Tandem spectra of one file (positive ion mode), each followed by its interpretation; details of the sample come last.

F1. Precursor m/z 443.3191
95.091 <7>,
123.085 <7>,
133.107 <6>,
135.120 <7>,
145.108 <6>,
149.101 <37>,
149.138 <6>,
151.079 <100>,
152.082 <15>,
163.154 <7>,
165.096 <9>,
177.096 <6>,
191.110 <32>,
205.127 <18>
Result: Tentative composition C28H43O4+. This scan alone may not settle the call. Some main peaks are unassigned, so the spectrum may be mixed. Retention 7.8 min.

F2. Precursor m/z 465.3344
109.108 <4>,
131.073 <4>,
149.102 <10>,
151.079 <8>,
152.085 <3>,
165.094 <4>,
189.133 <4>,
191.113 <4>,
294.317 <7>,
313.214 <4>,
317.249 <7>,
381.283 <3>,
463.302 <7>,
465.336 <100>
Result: Tentative composition C29H46NaO3+. Another ion of the same compound would help confirm this. Retention 7.3 min.

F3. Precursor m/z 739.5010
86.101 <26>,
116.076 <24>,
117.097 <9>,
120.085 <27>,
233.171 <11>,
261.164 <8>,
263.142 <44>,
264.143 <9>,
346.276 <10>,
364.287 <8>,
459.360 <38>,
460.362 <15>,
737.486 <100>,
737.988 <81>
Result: The ion is C42H67N4O7+. This scan alone may not settle the call. Retention 7.9 min.

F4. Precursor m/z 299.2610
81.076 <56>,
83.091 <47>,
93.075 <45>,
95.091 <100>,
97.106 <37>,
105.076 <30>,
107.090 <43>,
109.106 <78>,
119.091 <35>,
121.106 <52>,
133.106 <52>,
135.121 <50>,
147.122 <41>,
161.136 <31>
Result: The ion is C18H35O3+. This scan alone may not settle the call. Some main peaks are unassigned, so the spectrum may be mixed. Retention 6.7 min.

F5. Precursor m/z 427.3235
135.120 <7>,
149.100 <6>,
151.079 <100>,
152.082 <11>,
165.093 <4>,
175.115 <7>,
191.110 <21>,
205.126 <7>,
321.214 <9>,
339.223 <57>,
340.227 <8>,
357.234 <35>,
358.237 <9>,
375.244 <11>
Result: Ion C28H43O3+, likely [M+H]+ of C28H42O3; structure open. Some main peaks are unassigned, so the spectrum may be mixed. Retention 7.2 min.

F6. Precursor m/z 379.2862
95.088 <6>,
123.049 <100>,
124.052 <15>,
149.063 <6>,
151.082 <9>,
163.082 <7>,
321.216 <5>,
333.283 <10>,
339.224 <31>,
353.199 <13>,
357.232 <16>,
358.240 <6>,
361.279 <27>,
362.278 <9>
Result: Ion C23H39O4+, likely [M+H]+ of C23H38O4; structure open. Some main peaks are unassigned, so the spectrum may be mixed. Retention 7.2 min.

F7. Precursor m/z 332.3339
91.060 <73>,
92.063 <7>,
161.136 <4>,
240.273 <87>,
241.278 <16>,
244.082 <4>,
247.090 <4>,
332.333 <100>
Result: The ion is C23H42N+. This scan alone may not settle the call. Some main peaks are unassigned, so the spectrum may be mixed. Retention 7.1 min.

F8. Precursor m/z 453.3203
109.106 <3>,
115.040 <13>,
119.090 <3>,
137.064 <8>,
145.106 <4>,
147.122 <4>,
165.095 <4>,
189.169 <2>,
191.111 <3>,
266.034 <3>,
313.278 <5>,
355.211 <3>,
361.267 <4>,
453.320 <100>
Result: The ion is C24H46NaO6+. This scan alone may not settle the call. Retention 6.9 min.

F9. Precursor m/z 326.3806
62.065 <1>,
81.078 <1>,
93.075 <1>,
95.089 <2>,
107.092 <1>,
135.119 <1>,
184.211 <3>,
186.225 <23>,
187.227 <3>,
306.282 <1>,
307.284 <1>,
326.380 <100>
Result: Tentative composition C22H48N+. This scan alone may not settle the call. Retention 7.5 min.

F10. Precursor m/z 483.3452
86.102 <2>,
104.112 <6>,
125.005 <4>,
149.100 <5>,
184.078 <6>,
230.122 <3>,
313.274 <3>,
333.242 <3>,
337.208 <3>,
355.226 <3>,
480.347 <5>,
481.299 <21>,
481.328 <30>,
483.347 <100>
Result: Tentative composition C31H47O4+. The call may need more than this one scan. Retention 6.8 min.

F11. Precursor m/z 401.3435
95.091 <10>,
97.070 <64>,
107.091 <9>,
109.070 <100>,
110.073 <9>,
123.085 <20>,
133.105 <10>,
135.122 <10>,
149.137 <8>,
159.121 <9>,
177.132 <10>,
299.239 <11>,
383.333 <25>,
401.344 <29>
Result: Ion C27H45O2+, likely [M+H]+ of C27H44O2; structure open. Some main peaks are unassigned, so the spectrum may be mixed. Retention 8.2 min.

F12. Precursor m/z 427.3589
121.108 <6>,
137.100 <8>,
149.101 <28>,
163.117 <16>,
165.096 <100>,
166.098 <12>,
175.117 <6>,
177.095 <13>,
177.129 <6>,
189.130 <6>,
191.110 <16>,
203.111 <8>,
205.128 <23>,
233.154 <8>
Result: Tentative composition C29H47O2+. This scan alone may not settle the call. Some main peaks are unassigned, so the spectrum may be mixed. Retention 8.3 min.

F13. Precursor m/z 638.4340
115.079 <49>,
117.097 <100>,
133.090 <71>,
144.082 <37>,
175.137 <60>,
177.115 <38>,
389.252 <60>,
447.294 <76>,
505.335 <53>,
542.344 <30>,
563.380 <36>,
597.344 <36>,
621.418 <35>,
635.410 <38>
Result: Unknown. Retention 8.7 min.

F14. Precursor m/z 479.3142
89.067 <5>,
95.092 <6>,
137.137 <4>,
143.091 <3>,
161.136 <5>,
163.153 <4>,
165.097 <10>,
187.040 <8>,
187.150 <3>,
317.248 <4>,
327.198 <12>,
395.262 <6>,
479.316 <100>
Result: Tentative composition C29H44NaO4+. This scan alone may not settle the call. Retention 7.6 min.

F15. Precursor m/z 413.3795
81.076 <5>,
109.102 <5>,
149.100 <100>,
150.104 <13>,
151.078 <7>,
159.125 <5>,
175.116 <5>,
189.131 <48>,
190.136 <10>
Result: Tentative composition C29H49O+. This scan alone may not settle the call. Some main peaks are unassigned, so the spectrum may be mixed. Retention 8.0 min.

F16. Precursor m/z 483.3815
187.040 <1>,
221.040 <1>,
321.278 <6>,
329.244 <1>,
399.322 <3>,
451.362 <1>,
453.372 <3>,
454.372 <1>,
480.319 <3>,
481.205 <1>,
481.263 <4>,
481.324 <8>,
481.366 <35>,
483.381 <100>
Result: Tentative composition C30H52NaO3+. This scan alone may not settle the call. Retention 8.1 min.

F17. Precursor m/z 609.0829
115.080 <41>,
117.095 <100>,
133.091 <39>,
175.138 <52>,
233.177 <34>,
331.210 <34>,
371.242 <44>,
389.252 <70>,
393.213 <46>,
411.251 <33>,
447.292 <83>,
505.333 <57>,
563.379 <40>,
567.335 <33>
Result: No confident match or formula. Retention 8.8 min.

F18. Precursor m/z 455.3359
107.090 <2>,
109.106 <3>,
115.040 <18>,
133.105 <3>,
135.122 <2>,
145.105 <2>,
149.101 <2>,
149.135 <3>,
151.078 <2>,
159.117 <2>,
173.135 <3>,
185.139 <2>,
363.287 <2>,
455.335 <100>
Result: Tentative composition C24H48NaO6+. This scan alone may not settle the call. Retention 7.3 min.

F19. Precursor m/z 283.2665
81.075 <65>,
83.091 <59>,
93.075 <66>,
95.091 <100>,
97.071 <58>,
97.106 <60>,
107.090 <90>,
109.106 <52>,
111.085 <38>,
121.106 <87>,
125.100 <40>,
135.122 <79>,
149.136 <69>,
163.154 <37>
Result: Tentative composition C18H35O2+. This scan alone may not settle the call. Some main peaks are unassigned, so the spectrum may be mixed. Retention 7.2 min.

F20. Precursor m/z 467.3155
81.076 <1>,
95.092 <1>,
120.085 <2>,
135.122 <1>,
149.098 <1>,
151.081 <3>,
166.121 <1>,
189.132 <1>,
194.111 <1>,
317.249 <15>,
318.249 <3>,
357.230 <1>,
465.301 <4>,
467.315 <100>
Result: Tentative composition C28H44NaO4+. This scan alone may not settle the call. Estimated probability 0.81. Retention 7.2 min.
Annotated peaks: 149.098 C10H13O+; 467.315 C28H44NaO4+ (precursor)

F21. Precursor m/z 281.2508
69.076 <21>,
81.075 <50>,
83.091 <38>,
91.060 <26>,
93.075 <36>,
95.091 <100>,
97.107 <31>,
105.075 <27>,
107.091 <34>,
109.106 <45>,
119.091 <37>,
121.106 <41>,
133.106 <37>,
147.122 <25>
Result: Tentative composition C18H33O2+. This scan alone may not settle the call. Some main peaks are unassigned, so the spectrum may be mixed. Retention 6.8 min.

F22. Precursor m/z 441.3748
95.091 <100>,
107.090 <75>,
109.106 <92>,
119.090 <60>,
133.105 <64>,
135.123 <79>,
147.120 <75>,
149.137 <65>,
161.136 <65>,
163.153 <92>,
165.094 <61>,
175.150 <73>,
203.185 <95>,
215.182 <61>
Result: The ion is C30H49O2+. This scan alone may not settle the call. Some main peaks are unassigned, so the spectrum may be mixed. Retention 7.6 min.

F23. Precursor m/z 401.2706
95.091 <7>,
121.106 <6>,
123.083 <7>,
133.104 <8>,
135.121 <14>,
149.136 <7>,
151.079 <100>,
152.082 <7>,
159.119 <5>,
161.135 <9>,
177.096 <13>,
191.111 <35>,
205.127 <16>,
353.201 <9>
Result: Tentative composition C25H37O4+. This scan alone may not settle the call. Some main peaks are unassigned, so the spectrum may be mixed. Retention 7.1 min.

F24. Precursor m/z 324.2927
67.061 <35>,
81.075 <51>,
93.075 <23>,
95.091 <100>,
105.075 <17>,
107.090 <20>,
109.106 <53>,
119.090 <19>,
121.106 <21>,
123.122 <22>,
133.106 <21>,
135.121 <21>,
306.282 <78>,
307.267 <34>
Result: Tentative composition C20H38NO2+. This scan alone may not settle the call. Some main peaks are unassigned, so the spectrum may be mixed. Retention 7.2 min.

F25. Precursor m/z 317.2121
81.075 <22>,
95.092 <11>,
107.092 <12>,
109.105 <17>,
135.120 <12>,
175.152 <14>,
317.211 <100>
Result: Tentative composition C20H29O3+. This scan alone may not settle the call. Retention 6.8 min.

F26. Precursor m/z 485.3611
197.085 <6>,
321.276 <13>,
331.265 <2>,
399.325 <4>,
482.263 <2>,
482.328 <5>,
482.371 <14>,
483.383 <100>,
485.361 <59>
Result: Tentative composition C29H50NaO4+. Another ion of the same compound would help confirm this. Some main peaks are unassigned, so the spectrum may be mixed. Retention 8.1 min.

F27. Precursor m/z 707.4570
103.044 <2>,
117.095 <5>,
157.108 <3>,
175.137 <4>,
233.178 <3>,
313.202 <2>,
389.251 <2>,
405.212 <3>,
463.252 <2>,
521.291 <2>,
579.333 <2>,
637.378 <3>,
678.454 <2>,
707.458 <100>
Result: Tentative composition C34H68NaO13+. This scan alone may not settle the call. Retention 8.1 min.

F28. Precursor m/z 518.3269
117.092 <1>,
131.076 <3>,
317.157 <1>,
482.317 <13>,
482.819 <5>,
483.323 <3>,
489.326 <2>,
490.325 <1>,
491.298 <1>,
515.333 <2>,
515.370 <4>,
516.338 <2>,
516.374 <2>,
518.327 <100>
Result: Tentative composition C26H49NO7P+. This scan alone may not settle the call. Retention 7.1 min.

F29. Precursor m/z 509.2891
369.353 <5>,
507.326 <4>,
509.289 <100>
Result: The ion is C29H42NaO6+. Another ion of the same compound would help confirm this. Retention 8.0 min.

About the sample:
Sample origin: Mus musculus
MS platform: impact
Method: LC-MS C18 positive ESI, maXis Impact
Latitude and longitude as deposited: 32.84 N, 117.26 W
Material: feces
Extract: 50% methanol
Treatment: Trypanosoma cruzi infection (CL+Luc)
Infection phase: post
Health: Chagas disease (infected)
Time: day 90 post-infection
Keywords: Chagas, fecal, Trypanosoma cruzi
Repository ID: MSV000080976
